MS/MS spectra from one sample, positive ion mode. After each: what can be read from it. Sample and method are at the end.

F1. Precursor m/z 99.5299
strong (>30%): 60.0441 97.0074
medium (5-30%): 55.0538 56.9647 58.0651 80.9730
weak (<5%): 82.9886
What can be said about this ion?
No confident match or formula. Retention time: 192 s.

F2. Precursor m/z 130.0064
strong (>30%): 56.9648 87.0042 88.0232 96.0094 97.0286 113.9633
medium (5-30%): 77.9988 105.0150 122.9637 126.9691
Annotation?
No confident match or formula. Retention time: 193 s.

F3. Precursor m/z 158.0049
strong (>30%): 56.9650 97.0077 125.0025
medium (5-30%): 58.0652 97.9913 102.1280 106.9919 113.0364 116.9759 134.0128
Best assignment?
Unassigned. Retention time: 310 s.

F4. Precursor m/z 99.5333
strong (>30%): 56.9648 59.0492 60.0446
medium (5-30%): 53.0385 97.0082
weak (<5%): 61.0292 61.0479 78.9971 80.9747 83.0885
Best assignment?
Not annotated. Retention time: 324 s.

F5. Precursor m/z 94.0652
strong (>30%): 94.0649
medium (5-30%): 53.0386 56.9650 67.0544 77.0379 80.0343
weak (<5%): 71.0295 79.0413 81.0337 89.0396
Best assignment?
Precursor loses HCN to 67.0544. Low-mass fragments fit 67.0544 C5H7+, 53.0386 C4H5+. Retention time: 376 s.

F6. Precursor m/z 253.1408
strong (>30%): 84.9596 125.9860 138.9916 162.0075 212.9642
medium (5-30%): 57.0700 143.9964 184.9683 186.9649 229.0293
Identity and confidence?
Ion formula probably C12H22NaO4+. This spectrum alone may not be enough to confirm it. Much of the strong signal is not assigned to this ion. Retention time: 449 s.

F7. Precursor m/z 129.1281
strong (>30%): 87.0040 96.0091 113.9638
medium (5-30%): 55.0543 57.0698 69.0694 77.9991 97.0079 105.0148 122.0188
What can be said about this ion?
Low-mass fragments fit 69.0694 C5H9+, 57.0698 C4H9+, 55.0543 C4H7+. Retention time: 470 s.

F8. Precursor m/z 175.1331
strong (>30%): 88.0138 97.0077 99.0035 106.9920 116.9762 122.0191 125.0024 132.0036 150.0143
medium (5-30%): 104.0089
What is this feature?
Unknown. Retention time: 498 s.

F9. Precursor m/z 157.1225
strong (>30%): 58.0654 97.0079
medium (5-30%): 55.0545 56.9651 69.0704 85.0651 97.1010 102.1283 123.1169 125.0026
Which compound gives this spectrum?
Low-mass fragments fit 123.1169 C9H15+, 97.1010 C7H13+, 69.0704 C5H9+, 55.0545 C4H7+. Retention time: 499 s.

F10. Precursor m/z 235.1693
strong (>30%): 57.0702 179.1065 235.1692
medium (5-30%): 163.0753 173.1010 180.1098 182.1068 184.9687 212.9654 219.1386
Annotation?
C15H23O2+; most likely C15H22O2 as [M+H]+. No structure assigned. Confidence 0.76. Retention time: 528 s.
Peak assignments: 235.1692 = precursor; 219.1386 = C14H19O2+ (CH4 lost); 179.1065 = C11H15O2+ (C4H8 lost); 163.0753 = C10H11O2+ (C5H12 lost); 57.0702 = C4H9+

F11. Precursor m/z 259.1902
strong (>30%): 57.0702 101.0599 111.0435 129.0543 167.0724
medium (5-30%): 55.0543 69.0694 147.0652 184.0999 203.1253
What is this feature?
Ion formula probably C14H27O4+. Confidence 0.70. Retention time: 541 s.
Peak assignments: 147.0652 = C6H11O4+; 129.0543 = C6H9O3+; 111.0435 = C6H7O2+; 101.0599 = C5H9O2+; 69.0694 = C5H9+; 57.0702 = C4H9+; 55.0543 = C4H7+

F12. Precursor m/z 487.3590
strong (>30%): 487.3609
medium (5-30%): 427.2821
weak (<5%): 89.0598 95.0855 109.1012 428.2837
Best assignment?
Low-mass fragments fit 109.1012 C8H13+, 95.0855 C7H11+, 89.0598 C4H9O2+. Retention time: 567 s.

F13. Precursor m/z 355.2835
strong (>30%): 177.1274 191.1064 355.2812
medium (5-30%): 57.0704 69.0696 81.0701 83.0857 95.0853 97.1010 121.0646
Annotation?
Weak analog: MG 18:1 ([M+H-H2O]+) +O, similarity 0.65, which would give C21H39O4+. Candidate ion formulas, none certain: C21H39O4+ 0.74. Top candidate: [M+H]+ of C21H38O4. Assuming C21H39O4+: peaks explained: 191.1064 C12H15O2+, 177.1274 C12H17O+, 121.0646 C8H9O+, 97.1010 C7H13+, 95.0853 C7H11+, 83.0857 C6H11+, 81.0701 C6H9+, 69.0696 C5H9+, 57.0704 C4H9+. Retention time: 572 s.

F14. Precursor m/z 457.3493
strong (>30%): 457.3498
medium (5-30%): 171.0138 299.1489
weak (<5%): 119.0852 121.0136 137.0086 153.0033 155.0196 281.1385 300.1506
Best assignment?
Low-mass fragments fit 119.0852 C9H11+. Retention time: 587 s.

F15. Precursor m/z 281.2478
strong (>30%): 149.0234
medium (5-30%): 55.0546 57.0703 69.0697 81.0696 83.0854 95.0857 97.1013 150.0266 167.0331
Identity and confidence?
Low-mass fragments fit 97.1013 C7H13+, 95.0857 C7H11+, 83.0854 C6H11+, 81.0696 C6H9+, 69.0697 C5H9+, 57.0703 C4H9+, 55.0546 C4H7+. Retention time: 589 s.

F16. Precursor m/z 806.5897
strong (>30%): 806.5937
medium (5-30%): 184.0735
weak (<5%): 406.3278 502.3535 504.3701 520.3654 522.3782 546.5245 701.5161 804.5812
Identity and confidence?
Unassigned. Retention time: 624 s.

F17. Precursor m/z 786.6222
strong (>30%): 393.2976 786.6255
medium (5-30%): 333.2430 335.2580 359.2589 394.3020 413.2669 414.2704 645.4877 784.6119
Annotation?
No confident match or formula. Retention time: 655 s.

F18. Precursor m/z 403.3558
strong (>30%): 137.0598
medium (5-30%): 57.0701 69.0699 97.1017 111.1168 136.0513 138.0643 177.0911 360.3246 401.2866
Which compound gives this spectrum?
Candidate ion formulas, none certain: C27H47O2+ 0.58. Assuming C27H47O2+: assigned ions: 177.0911 C11H13O2+, 137.0598 C8H9O2+, 111.1168 C8H15+, 97.1017 C7H13+, 69.0699 C5H9+, 57.0701 C4H9+. Retention time: 676 s.

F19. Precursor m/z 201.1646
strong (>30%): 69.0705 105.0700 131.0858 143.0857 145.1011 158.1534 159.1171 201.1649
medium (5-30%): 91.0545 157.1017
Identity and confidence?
Low-mass fragments fit 159.1171 C12H15+, 157.1017 C12H13+, 145.1011 C11H13+, 143.0857 C11H11+, 131.0858 C10H11+, 105.0700 C8H9+, 91.0545 C7H7+, 69.0705 C5H9+. Often a marker: 91.0545 (benzyl or tropylium); isomers are possible. Retention time: 690 s.

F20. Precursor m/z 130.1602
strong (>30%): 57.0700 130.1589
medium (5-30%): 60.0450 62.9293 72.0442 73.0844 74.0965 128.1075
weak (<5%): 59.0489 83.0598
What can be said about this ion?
Low-mass fragments fit 74.0965 C4H12N+, 57.0700 C4H9+. Retention time: 749 s.

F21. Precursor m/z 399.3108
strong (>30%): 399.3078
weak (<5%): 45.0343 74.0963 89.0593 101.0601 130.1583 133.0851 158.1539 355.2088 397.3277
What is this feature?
Low-mass fragments fit 130.1583 C8H20N+, 89.0593 C4H9O2+, 74.0963 C4H12N+, 45.0343 C2H5O+. Often a marker: 89.0593 (polyethylene glycol unit); isomers are possible. Retention time: 763 s.

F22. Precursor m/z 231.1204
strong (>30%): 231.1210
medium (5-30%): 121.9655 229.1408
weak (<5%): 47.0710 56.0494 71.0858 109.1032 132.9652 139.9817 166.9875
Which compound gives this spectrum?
Low-mass fragments fit 71.0858 C5H11+, 56.0494 C3H6N+. Retention time: 768 s.

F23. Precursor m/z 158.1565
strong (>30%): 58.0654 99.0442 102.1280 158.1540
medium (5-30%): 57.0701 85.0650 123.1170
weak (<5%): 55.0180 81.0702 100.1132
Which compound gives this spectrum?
Not annotated. Retention time: 873 s.

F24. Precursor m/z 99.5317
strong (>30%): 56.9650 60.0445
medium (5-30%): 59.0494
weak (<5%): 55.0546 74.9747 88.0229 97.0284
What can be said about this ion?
Not annotated. Retention time: 945 s.

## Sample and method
Organism: Taonia atomaria
Acquired on: LCMS-qTOF
Study design: Surface metabolites of the brown alga Taonia atomaria were extracted by a brief methanol dip as part of the EMBRC-France EMPREINTES project.
Preparation in this study: Algal surface extracted for 5 s in methanol; analysed by LC-qTOF mass spectrometry.
Extract: methanol, 5 s surface dip
Material: algal surface extract
Study: Taonia atomaria EMPREINTES project
MassIVE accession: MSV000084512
